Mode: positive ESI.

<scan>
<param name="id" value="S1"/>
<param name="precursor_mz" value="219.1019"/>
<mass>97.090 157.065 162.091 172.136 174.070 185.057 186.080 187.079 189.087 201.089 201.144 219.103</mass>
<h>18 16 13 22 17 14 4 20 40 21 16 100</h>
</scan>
Composition C13H15O3+; not identified further. This scan alone may not settle the call. It comes off at 3.0 min.

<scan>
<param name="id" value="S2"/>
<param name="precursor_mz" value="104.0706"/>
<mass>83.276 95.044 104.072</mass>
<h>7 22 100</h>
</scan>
Ion formula probably C4H10NO2+. Possibly formed in the source. It comes off at 5.0 min.

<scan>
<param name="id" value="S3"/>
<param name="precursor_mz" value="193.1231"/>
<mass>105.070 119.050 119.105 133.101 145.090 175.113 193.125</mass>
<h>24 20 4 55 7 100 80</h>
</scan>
Neutral losses: H2O to 175.113, C2H4O2 to 133.101. By mass alone: 133.101 C10H13+, 105.070 C8H9+. It comes off at 8.8 min.

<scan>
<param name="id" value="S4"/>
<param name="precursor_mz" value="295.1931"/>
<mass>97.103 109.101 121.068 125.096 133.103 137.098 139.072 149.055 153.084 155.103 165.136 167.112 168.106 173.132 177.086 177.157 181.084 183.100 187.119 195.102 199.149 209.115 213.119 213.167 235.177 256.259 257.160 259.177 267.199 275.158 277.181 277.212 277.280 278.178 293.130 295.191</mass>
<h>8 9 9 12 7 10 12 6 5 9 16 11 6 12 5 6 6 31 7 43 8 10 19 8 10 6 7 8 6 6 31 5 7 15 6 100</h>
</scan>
Neutral losses: H2O to 277.181, CO to 267.199. By mass alone: 173.132 C13H17+, 109.101 C8H13+. It comes off at 8.8 min.

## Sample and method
Organism or sample type: Homo sapiens
Mass spectrometer: maXis
Preparation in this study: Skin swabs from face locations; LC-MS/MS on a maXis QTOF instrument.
Treatment: Colgate facial cleanser
Material: facial skin swab
Time: day 14, 24 hours after use
Project: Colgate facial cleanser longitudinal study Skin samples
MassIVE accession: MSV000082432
